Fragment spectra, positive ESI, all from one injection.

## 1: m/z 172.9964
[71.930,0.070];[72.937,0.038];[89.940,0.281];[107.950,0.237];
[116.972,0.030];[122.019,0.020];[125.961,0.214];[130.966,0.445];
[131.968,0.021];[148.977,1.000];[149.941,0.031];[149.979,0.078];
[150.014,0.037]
Reads as inorganic or metal-containing ion. RT = 306 s

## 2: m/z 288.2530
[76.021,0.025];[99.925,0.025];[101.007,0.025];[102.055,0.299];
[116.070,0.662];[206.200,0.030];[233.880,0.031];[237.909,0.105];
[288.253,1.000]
Likely 2-(dodecylamino)-3-hydroxybutanoic acid, CCCCCCCCCCCCNC(C(=O)O)C(C)O or a close isomer (C16H33NO3, [M+H]+). RT = 307 s.
Peak assignments: 102.055: C4H8NO2+; 116.070: C5H10NO2+; 288.253: C16H34NO3+ (precursor)
Possible structures for C16H33NO3 [M+H]+ (probability): 2-(dodecylamino)-3-hydroxybutanoic acid, CCCCCCCCCCCCNC(C(=O)O)C(C)O: 0.34; 3-[2-hydroxydodecyl(methyl)amino]propanoic acid, CCCCCCCCCCC(O)CN(C)CCC(=O)O: 0.06; something else: 0.60

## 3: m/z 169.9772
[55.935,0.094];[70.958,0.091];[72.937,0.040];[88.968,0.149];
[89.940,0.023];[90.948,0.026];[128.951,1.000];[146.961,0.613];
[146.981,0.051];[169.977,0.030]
Reads as inorganic or metal-containing ion. RT = 308 s

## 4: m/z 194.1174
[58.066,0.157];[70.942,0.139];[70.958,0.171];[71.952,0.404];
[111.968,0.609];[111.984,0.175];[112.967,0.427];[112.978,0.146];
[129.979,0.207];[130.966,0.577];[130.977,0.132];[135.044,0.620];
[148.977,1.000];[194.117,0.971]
The ion is C11H16NO2+. Some main peaks are unassigned, so the spectrum may be mixed. RT = 310 s

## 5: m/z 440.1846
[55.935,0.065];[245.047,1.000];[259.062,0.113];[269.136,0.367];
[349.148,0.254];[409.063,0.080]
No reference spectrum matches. Candidate ion formulas, none certain: C20H30N3O6S+ 0.26. RT = 310 s

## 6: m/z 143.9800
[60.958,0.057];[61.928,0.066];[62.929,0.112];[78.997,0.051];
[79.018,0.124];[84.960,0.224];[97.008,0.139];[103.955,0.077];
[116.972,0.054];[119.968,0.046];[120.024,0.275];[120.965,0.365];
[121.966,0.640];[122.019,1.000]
Reads as inorganic or metal-containing ion. RT = 314 s

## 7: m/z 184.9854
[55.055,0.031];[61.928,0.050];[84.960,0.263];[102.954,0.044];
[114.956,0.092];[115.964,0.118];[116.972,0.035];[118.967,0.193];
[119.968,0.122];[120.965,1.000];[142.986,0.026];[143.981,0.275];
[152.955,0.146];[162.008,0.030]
Reads as inorganic or metal-containing ion. RT = 314 s

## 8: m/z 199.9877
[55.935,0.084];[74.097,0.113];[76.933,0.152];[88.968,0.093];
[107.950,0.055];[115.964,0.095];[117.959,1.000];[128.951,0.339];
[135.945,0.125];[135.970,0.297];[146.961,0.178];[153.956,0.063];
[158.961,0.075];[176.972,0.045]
Reads as inorganic or metal-containing ion. RT = 314 s

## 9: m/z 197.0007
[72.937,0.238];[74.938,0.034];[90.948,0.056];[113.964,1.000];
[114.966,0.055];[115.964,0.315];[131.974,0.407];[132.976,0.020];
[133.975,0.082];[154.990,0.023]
Reads as inorganic or metal-containing ion. RT = 315 s

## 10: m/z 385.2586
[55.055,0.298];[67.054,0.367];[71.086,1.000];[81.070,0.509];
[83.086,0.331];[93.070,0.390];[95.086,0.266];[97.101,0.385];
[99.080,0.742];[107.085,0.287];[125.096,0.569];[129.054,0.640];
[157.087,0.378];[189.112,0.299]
Best ion formula, uncertain: C21H37O6+. RT = 315 s.
Peak assignments: 55.055: C4H7+; 67.054: C5H7+; 71.086: C5H11+; 81.070: C6H9+; 83.086: C6H11+; 93.070: C7H9+; 95.086: C7H11+; 97.101: C7H13+; 99.080: C6H11O+; 107.085: C8H11+; 125.096: C8H13O+; 129.054: C6H9O3+; 157.087: C8H13O3+; 189.112: C9H17O4+

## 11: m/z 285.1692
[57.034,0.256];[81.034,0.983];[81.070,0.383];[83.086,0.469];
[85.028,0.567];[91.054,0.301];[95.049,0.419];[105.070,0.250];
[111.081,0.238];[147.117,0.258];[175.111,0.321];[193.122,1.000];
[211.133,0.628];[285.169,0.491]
Likely formula C15H24O5 ([M+H]+, ion C15H25O5+). Likely class: Fatty Acyls. RT = 315 s.
Peak assignments: 57.034: C3H5O+; 81.034: C5H5O+; 81.070: C6H9+; 83.086: C6H11+; 85.028: C4H5O2+; 91.054: C7H7+; 95.049: C6H7O+; 105.070: C8H9+; 111.081: C7H11O+; 147.117: C11H15+; 175.111: C12H15O+; 193.122: C12H17O2+; 211.133: C12H19O3+; 285.169: C15H25O5+ (precursor)
Possible structures for C15H24O5 [M+H]+ (probability): O=C(CCCCCCCc1ccco1)OCC(O)CO (in silico): 0.11; CCC=CCC1C(=O)CCC1CC(=O)OCC(O)CO: 0.10; something else: 0.79

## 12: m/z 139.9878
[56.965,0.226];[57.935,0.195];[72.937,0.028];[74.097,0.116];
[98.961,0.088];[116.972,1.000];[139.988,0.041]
Reads as inorganic or metal-containing ion. RT = 318 s

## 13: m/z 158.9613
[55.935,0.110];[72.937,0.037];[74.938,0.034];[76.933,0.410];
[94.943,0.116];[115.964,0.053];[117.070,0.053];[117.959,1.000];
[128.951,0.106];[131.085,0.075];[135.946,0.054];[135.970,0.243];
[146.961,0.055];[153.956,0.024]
Reads as inorganic or metal-containing ion. RT = 319 s

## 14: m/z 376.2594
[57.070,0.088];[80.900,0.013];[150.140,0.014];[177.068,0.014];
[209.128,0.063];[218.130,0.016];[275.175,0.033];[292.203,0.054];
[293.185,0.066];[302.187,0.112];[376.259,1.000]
[M+H]+ of C21H33N3O3, probably CC(C)(C)C(=O)Nc1cc(NC(=O)C(C)(C)C)cc(NC(=O)C(C)(C)C)c1. RT = 320 s.
Peak assignments: 57.070: C4H9+; 209.128: C11H17N2O2+; 218.130: C12H16N3O+; 275.175: C16H23N2O2+; 293.185: C16H25N2O3+; 302.187: C17H24N3O2+; 376.259: C21H34N3O3+ (precursor)
Possible structures for C21H33N3O3 [M+H]+ (probability): CC(C)(C)C(=O)Nc1cc(NC(=O)C(C)(C)C)cc(NC(=O)C(C)(C)C)c1: 0.75; something else: 0.25

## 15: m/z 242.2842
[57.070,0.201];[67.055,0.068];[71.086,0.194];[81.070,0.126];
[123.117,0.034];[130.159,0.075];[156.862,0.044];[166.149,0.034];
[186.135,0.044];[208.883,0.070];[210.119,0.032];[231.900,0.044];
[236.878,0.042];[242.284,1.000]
The ion is C16H36N+. RT = 320 s

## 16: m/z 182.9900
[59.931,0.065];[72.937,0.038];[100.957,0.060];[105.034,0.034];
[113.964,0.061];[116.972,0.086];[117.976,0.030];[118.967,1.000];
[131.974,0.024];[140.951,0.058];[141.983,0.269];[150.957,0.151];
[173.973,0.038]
Reads as inorganic or metal-containing ion. RT = 324 s

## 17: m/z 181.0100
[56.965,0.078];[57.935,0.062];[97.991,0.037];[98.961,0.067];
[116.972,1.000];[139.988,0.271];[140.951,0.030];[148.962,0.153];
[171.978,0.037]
Reads as inorganic or metal-containing ion. RT = 324 s

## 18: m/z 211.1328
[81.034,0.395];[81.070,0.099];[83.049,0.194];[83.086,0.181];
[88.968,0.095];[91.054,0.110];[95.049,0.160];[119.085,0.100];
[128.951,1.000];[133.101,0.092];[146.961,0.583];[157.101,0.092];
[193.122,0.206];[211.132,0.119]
Likely formula C12H18O3 ([M+H]+, ion C12H19O3+). Some main peaks are unassigned, so the spectrum may be mixed. RT = 324 s

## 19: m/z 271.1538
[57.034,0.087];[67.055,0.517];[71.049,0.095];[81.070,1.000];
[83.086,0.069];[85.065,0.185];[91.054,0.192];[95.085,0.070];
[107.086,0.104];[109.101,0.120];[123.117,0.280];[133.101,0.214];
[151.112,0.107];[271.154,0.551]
Best ion formula, uncertain: C14H23O5+. RT = 325 s.
Peak assignments: 57.034: C3H5O+; 67.055: C5H7+; 71.049: C4H7O+; 81.070: C6H9+; 83.086: C6H11+; 85.065: C5H9O+; 91.054: C7H7+; 95.085: C7H11+; 107.086: C8H11+; 109.101: C8H13+; 123.117: C9H15+; 133.101: C10H13+; 151.112: C10H15O+; 271.154: C14H23O5+ (precursor)

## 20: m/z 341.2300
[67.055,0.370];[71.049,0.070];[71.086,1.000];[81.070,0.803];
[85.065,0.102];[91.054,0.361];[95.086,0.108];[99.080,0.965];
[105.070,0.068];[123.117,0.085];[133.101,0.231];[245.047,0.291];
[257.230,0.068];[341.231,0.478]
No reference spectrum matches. Candidate ion formulas, none certain: C17H34NaO5+ 0.18. Fragments with one fitting formula: 133.101 C10H13+, 123.117 C9H15+, 105.070 C8H9+, 99.080 C6H11O+, 95.086 C7H11+, 91.054 C7H7+, 85.065 C5H9O+, 81.070 C6H9+, 71.086 C5H11+, 71.049 C4H7O+, 67.055 C5H7+. RT = 325 s

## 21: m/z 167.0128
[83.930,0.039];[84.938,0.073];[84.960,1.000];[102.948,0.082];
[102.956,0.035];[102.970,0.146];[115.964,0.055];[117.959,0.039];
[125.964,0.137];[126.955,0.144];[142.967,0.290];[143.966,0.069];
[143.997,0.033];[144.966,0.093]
Reads as inorganic or metal-containing ion. RT = 327 s

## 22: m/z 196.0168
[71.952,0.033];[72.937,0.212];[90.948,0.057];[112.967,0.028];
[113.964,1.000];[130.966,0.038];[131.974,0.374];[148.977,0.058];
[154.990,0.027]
Reads as inorganic or metal-containing ion. RT = 328 s

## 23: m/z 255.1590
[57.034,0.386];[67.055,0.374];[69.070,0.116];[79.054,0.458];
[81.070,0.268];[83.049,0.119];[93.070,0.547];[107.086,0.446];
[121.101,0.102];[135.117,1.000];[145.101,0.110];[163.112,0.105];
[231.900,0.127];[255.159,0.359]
Likely formula C14H22O4 ([M+H]+, ion C14H23O4+). RT = 328 s.
Peak assignments: 57.034: C3H5O+; 67.055: C5H7+; 69.070: C5H9+; 79.054: C6H7+; 81.070: C6H9+; 83.049: C5H7O+; 93.070: C7H9+; 107.086: C8H11+; 121.101: C9H13+; 135.117: C10H15+; 145.101: C11H13+; 163.112: C11H15O+; 255.159: C14H23O4+ (precursor)

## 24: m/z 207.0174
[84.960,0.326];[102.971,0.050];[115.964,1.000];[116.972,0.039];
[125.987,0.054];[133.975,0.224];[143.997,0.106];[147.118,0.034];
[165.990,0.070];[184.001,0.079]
Reads as inorganic or metal-containing ion. RT = 328 s

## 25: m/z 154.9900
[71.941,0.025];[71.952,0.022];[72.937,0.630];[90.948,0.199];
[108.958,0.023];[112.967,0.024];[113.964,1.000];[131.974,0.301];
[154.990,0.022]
Reads as inorganic or metal-containing ion. RT = 329 s

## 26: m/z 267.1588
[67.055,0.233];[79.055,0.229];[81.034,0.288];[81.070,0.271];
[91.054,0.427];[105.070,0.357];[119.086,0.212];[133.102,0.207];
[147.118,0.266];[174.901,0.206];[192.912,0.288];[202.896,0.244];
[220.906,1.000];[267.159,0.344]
The ion is C15H23O4+. RT = 330 s.
Peak assignments: 67.055: C5H7+; 79.055: C6H7+; 81.034: C5H5O+; 81.070: C6H9+; 91.054: C7H7+; 105.070: C8H9+; 119.086: C9H11+; 133.102: C10H13+; 147.118: C11H15+; 267.159: C15H23O4+ (precursor)
Possible structures for C15H24O5 [M+H-H2O]+ (probability): O=C(CCCCCCCc1ccco1)OCC(O)CO (in silico): 0.13; CCC=CCC1C(=O)CCC1CC(=O)OCC(O)CO: 0.06; something else: 0.81

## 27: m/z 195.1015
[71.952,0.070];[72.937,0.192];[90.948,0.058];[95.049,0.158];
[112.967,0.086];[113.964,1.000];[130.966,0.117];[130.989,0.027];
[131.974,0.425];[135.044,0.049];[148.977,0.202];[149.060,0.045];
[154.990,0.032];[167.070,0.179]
Likely formula C11H14O3 ([M+H]+, ion C11H15O3+). Some main peaks are unassigned, so the spectrum may be mixed. RT = 333 s

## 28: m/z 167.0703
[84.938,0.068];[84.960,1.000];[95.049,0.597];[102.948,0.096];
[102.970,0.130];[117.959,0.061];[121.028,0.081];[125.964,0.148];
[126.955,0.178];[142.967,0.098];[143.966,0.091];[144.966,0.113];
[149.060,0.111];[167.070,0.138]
The ion is C9H11O3+. Possibly formed in the source. Some main peaks are unassigned, so the spectrum may be mixed. RT = 333 s

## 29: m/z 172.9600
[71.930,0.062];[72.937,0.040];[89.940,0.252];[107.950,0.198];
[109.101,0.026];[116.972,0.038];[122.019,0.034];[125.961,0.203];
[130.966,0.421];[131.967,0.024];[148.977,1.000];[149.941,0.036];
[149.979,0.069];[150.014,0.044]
Reads as inorganic or metal-containing ion. RT = 335 s

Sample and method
Organism: Mus musculus
MS platform: Q Exactive
Study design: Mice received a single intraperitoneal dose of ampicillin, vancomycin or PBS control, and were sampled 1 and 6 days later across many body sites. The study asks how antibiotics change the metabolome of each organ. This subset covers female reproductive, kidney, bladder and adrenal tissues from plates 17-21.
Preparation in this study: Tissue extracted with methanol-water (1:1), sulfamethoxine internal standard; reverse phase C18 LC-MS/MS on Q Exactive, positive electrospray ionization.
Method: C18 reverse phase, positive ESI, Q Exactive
Sex: female
Extract: methanol-water (1:1)
Data set: ABX 3D Mouse Plates 17-21
